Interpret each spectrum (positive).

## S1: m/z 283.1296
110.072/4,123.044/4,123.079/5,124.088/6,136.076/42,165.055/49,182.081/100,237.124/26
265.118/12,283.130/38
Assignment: Tentatively Thr-Tyr, CC(O)C(N)C(=O)NC(Cc1ccc(O)cc1)C(=O)O or a related isomer (C13H18N2O5, [M+H]+). Likely class: Carboxylic acids and derivatives. (p = 0.67). Observed at 49 s.
Peak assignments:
283.130 C13H19N2O5+ (precursor)
265.118 C13H17N2O4+ loss of H2O
237.124 C12H17N2O3+ loss of CH2O2
182.081 C9H12NO3+
165.055 C9H9O3+
136.076 C8H10NO+
123.044 C7H7O2+
Candidates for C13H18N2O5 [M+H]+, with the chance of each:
Thr-Tyr, CC(O)C(N)C(=O)NC(Cc1ccc(O)cc1)C(=O)O (0.67)
other (0.33)

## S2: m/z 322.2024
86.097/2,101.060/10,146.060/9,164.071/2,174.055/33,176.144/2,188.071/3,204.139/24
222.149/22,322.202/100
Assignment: Best ion formula, uncertain: C18H28NO4+. A better scan would help confirm this. (p = 0.81). Observed at 134 s.
Peak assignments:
322.202 C18H28NO4+ (precursor)
222.149 C13H20NO2+
204.139 C13H18NO+
176.144 C12H18N+
174.055 C10H8NO2+
164.071 C9H10NO2+
146.060 C9H8NO+
101.060 C5H9O2+
86.097 C5H12N+

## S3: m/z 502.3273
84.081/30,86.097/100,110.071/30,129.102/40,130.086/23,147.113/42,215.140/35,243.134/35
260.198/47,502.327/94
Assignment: By mass alone: 147.113 C6H15N2O2+, 130.086 C6H12NO2+, 129.102 C6H13N2O+, 110.071 C5H8N3+, 86.097 C5H12N+, 84.081 C5H10N+. Commonly read as 110.071 (histidine immonium), 86.097 (leucine or isoleucine immonium), 84.081 (lysine or pipecolate immonium), though other structures fit. No confident formula. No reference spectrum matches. Observed at 121 s.

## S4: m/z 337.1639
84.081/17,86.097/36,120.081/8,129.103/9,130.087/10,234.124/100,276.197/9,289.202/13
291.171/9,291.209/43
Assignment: By mass alone: 130.087 C6H12NO2+, 129.103 C6H13N2O+, 120.081 C8H10N+, 86.097 C5H12N+, 84.081 C5H10N+. Commonly read as 86.097 (leucine or isoleucine immonium), 84.081 (lysine or pipecolate immonium), though other structures fit. No confident formula. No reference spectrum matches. Observed at 125 s.

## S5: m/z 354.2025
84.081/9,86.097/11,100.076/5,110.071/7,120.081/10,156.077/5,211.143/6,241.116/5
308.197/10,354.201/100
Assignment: Precursor loses CH2O2 to 308.197. Ranked ion formulas (unconfirmed): C17H28N3O5+ 0.56. Top candidate: [M+H]+ of C17H27N3O5. Assuming C17H28N3O5+: main product ions: 308.197 C16H26N3O3+, 156.077 C6H10N3O2+, 120.081 C8H10N+, 110.071 C5H8N3+, 100.076 C5H10NO+, 86.097 C5H12N+, 84.081 C5H10N+. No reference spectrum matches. Observed at 127 s.

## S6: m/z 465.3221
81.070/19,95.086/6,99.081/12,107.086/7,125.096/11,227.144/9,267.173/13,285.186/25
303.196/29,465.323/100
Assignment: Tentatively Ecdysone, CC(C(O)CCC(C)(C)O)C1CCC2(O)C3=CC(=O)C4CC(O)C(O)CC4(C)C3CCC12C or a related isomer (C27H44O6, [M+H]+). Likely class: Steroids and steroid derivatives. (p = 0.58). Observed at 150 s.
Peak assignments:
465.323 C27H45O6+ (precursor)
303.196 C19H27O3+
227.144 C16H19O+
125.096 C8H13O+
107.086 C8H11+
99.081 C6H11O+
95.086 C7H11+
81.070 C6H9+
Candidates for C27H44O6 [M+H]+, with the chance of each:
CC(C)(O)CCC(O)C(C)(O)C1CCC2C3=CC(=O)C4CC(O)C(O)CC4(C)C3CCC21C (0.14)
Ecdysone, CC(C(O)CCC(C)(C)O)C1CCC2(O)C3=CC(=O)C4CC(O)C(O)CC4(C)C3CCC12C (0.05)
2-Deoxy-20-hydroxyecdysone, CC(C)(O)CCC(O)C(C)(O)C1CCC2(O)C3=CC(=O)C4CC(O)CCC4(C)C3CCC12C (0.03)
other (0.78)

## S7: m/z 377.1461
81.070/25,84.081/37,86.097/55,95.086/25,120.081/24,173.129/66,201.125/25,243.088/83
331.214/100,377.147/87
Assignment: Composition C17H21N4O6+; not identified further. Likely class: Pteridines and derivatives. (p = 0.96). Observed at 130 s.
Peak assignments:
377.147 C17H21N4O6+ (precursor)
243.088 C12H11N4O2+
201.125 C9H17N2O3+
120.081 C8H10N+
95.086 C7H11+
86.097 C5H12N+
84.081 C5H10N+
81.070 C6H9+

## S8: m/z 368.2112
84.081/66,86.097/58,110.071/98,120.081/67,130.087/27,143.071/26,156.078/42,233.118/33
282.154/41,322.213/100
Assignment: By mass alone: 143.071 C7H11O3+, 130.087 C6H12NO2+, 120.081 C8H10N+, 110.071 C5H8N3+, 86.097 C5H12N+, 84.081 C5H10N+. Commonly read as 120.081 (phenylalanine immonium), 110.071 (histidine immonium), 86.097 (leucine or isoleucine immonium), though other structures fit. No confident formula. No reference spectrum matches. Observed at 125 s.

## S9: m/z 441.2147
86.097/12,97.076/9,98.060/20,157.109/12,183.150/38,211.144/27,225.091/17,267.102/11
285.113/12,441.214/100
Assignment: By mass alone: 157.109 C6H13N4O+, 98.060 C5H8NO+, 97.076 C5H9N2+, 86.097 C5H12N+. Commonly read as 86.097 (leucine or isoleucine immonium), though other structures fit. Ranked ion formulas (unconfirmed): C23H29N4O5+ 0.18. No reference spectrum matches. Observed at 141 s.

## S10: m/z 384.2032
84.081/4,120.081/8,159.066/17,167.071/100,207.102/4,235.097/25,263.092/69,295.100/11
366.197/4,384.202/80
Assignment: Ranked ion formulas (unconfirmed): C19H30NO7+ 0.67. Top candidate: [M+H]+ of C19H29NO7. Assuming C19H30NO7+: fragment formulas: 235.097 C13H15O4+, 167.071 C9H11O3+, 159.066 C7H11O4+, 120.081 C8H10N+. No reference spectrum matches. Observed at 133 s.

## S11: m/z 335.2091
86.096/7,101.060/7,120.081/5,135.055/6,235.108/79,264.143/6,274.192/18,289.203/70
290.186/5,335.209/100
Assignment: Precursor loses CH2O2 to 289.203. By mass alone: 120.081 C8H10N+, 101.060 C5H9O2+, 86.096 C5H12N+. Ranked ion formulas (unconfirmed): C17H27N4O3+ 0.38. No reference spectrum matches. Observed at 126 s.

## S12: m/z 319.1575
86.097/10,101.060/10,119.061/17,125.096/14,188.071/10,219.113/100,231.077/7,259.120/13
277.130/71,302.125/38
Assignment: By mass alone: 125.096 C8H13O+, 119.061 C7H7N2+, 101.060 C5H9O2+, 86.097 C5H12N+. No confident formula. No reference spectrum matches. Observed at 126 s.

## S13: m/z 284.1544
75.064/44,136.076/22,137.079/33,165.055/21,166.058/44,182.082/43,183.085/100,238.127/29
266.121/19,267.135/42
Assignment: By mass alone: 136.076 C8H10NO+. Commonly read as 136.076 (tyrosine immonium), though other structures fit. No confident formula. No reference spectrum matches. Observed at 50 s.

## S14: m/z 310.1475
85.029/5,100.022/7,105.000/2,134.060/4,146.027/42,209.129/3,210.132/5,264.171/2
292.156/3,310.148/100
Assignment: Ranked ion formulas (unconfirmed): C16H24NO3S+ 0.80. Top candidate: [M+H]+ of C16H23NO3S. Assuming C16H24NO3S+: fragment formulas: 210.132 C12H20NS+, 146.027 C5H8NO2S+, 134.060 C8H8NO+, 105.000 C3H5O2S+, 100.022 C4H6NS+, 85.029 C4H5O2+. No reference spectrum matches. Observed at 126 s.

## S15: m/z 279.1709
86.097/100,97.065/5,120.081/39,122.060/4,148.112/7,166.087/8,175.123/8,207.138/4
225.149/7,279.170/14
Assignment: Tentatively H-Leu-Phe-OH, CC(C)CC(N)C(=O)NC(Cc1ccccc1)C(=O)O or a related isomer (C15H22N2O3, [M+H]+). Likely class: Carboxylic acids and derivatives. (p = 0.50). Observed at 132 s.
Peak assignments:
279.170 C15H23N2O3+ (precursor)
225.149 C13H21O3+ loss of C2H2N2
175.123 C11H15N2+
166.087 C9H12NO2+
148.112 C10H14N+
122.060 C7H8NO+
120.081 C8H10N+
97.065 C6H9O+
86.097 C5H12N+
Candidates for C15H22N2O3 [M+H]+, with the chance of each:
H-Leu-Phe-OH, CC(C)CC(N)C(=O)NC(Cc1ccccc1)C(=O)O (0.50)
H-Ile-Phe, CCC(C)C(N)C(=O)NC(Cc1ccccc1)C(=O)O (0.06)
other (0.44)

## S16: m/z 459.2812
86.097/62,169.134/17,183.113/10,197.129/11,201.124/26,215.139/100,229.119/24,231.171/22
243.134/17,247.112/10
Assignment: C21H39N4O7+; most likely C21H38N4O7 as [M+H]+. No structure assigned. (p = 0.83). Observed at 131 s.
Peak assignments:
247.112 C18H15O+
243.134 C11H19N2O4+
231.171 C11H23N2O3+
229.119 C10H17N2O4+
215.139 C10H19N2O3+
201.124 C9H17N2O3+
197.129 C10H17N2O2+
183.113 C9H15N2O2+
169.134 C9H17N2O+
86.097 C5H12N+

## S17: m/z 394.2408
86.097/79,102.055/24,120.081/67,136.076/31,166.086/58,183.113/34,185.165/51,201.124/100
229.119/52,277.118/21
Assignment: By mass alone: 136.076 C8H10NO+, 120.081 C8H10N+, 102.055 C4H8NO2+, 86.097 C5H12N+. Commonly read as 136.076 (tyrosine immonium), 120.081 (phenylalanine immonium), 86.097 (leucine or isoleucine immonium), though other structures fit. No confident formula. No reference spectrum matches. Observed at 129 s.

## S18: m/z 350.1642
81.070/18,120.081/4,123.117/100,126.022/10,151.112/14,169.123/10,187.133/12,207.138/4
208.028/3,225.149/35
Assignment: Ranked ion formulas (unconfirmed): C15H28NO6S+ 0.88. Top candidate: [M+H]+ of C15H27NO6S. Assuming C15H28NO6S+: main product ions: 225.149 C13H21O3+, 207.138 C13H19O2+, 187.133 C10H19O3+, 169.123 C10H17O2+, 151.112 C10H15O+, 126.022 C2H8NO3S+, 123.117 C9H15+, 81.070 C6H9+. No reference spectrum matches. Observed at 151 s.

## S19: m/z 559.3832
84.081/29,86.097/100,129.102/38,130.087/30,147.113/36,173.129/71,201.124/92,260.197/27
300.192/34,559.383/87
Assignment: By mass alone: 173.129 C8H17N2O2+, 147.113 C6H15N2O2+, 130.087 C6H12NO2+, 129.102 C6H13N2O+, 86.097 C5H12N+, 84.081 C5H10N+. Commonly read as 86.097 (leucine or isoleucine immonium), 84.081 (lysine or pipecolate immonium), though other structures fit. Ranked ion formulas (unconfirmed): C26H51N6O7+ 0.23. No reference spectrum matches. Observed at 124 s.

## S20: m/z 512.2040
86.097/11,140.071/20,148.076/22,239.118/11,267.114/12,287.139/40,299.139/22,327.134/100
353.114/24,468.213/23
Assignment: Best ion formula, uncertain: C26H30N3O8+. (p = 0.75). Observed at 137 s.
Peak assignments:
468.213 C25H30N3O6+ loss of CO2
353.114 C19H17N2O5+
327.134 C18H19N2O4+
299.139 C17H19N2O3+
287.139 C16H19N2O3+
267.114 C16H15N2O2+
239.118 C15H15N2O+
148.076 C9H10NO+
140.071 C7H10NO2+
86.097 C5H12N+

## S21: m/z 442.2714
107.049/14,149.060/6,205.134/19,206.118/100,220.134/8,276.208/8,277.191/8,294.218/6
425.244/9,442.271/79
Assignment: C25H36N3O4+; most likely C25H35N3O4 as [M+H]+. No structure assigned. Likely class: Phenols. (p = 0.87). Observed at 130 s.
Peak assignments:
442.271 C25H36N3O4+ (precursor)
425.244 C25H33N2O4+ loss of NH3
294.218 C16H28N3O2+
277.191 C16H25N2O2+
276.208 C16H26N3O+
220.134 C13H18NO2+
206.118 C12H16NO2+
205.134 C12H17N2O+
149.060 C9H9O2+
107.049 C7H7O+
Candidates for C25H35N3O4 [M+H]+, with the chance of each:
NCCCCN(CCCNC(=O)CCc1ccc(O)cc1)C(=O)CCc1ccc(O)cc1 (in silico) (0.11)
O=C(CCc1ccc(O)cc1)NCCCCNCCCNC(=O)CCc1ccc(O)cc1 (in silico) (0.05)
other (0.84)

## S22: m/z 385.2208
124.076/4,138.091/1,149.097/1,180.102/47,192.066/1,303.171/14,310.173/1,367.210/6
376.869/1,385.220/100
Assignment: Precursor loses H2O to 367.210. By mass alone: 124.076 C7H10NO+. No confident formula. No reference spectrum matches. Observed at 150 s.

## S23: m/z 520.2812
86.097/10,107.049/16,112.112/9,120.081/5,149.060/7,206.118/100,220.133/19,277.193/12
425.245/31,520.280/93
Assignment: By mass alone: 120.081 C8H10N+, 112.112 C7H14N+, 107.049 C7H7O+, 86.097 C5H12N+. Ranked ion formulas (unconfirmed): C30H38N3O5+ 0.40. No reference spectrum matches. Observed at 138 s.

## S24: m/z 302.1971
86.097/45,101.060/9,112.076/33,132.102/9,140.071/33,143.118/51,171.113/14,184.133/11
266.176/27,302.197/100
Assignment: Best ion formula, uncertain: C15H28NO5+. A better scan would help confirm this. (p = 0.70). Observed at 130 s.
Peak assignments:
302.197 C15H28NO5+ (precursor)
266.176 C15H24NO3+ loss of 2 H2O
184.133 C10H18NO2+
140.071 C7H10NO2+
132.102 C6H14NO2+
112.076 C6H10NO+
101.060 C5H9O2+
86.097 C5H12N+

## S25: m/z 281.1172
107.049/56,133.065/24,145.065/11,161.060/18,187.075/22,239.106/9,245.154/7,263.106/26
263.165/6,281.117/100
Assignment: Composition C18H17O3+; not identified further. (p = 1.00). Observed at 155 s.
Peak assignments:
281.117 C18H17O3+ (precursor)
263.106 C18H15O2+ loss of H2O
239.106 C16H15O2+ loss of C2H2O
187.075 C12H11O2+ loss of C6H6O
161.060 C10H9O2+
145.065 C10H9O+
133.065 C9H9O+
107.049 C7H7O+
Candidates, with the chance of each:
Enterolactone, O=C1OCC(Cc2cccc(O)c2)C1Cc1cccc(O)c1 as [M+H-H2O]+ (0.24)
O=CC(=Cc1ccc(O)cc1)CC=Cc1ccc(O)cc1 as [M+H]+ (0.09)
other (0.67)

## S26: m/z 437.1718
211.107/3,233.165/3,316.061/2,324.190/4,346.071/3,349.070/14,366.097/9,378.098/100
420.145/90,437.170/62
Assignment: Precursor loses NH3 to 420.145, C3H9N to 378.098. Ranked ion formulas (unconfirmed): C16H29N4O8S+ 0.09. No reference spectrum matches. Observed at 151 s.

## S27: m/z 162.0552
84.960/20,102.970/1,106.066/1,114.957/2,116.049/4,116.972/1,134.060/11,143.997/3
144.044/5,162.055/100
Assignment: Best ion formula, uncertain: C9H8NO2+. Observed at 55 s.

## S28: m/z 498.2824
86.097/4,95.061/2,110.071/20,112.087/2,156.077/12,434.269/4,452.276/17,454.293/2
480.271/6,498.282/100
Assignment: Precursor loses H2O to 480.271, CO2 to 454.293, CH2O2 to 452.276. Ranked ion formulas (unconfirmed): C24H40N3O8+ 0.74. Top candidate: [M+H]+ of C24H39N3O8. Assuming C24H40N3O8+: fragments: 480.271 C24H38N3O7+, 454.293 C23H40N3O6+, 452.276 C23H38N3O6+, 156.077 C6H10N3O2+, 112.087 C5H10N3+, 110.071 C5H8N3+, 95.061 C5H7N2+, 86.097 C5H12N+. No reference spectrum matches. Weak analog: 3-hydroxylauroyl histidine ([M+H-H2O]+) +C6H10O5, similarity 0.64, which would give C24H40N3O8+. Observed at 129 s.

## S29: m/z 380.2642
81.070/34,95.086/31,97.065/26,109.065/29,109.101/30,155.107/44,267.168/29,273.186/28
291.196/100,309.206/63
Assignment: Best ion formula, uncertain: C18H38NO7+. (p = 0.78). Observed at 140 s.
Peak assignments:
309.206 C18H29O4+ loss of H9NO3
291.196 C18H27O3+ loss of H11NO4
155.107 C9H15O2+
109.101 C8H13+
109.065 C7H9O+
97.065 C6H9O+
95.086 C7H11+
81.070 C6H9+

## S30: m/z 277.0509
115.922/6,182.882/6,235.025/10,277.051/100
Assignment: Composition C9H18KO5S+; not identified further. This ion alone may not settle the call. Observed at 52 s.

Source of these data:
Organism or sample type: Mus musculus
Acquired on: Q Exactive
Preparation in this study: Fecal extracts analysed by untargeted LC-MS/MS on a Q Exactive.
Sample: material: feces; medium: normal chow diet; treatment: BSH active (BSH+)
Study: BSH diet mouse fecal QE
Keywords: bile, bile salt hydrolase, diet, fecal
Accession: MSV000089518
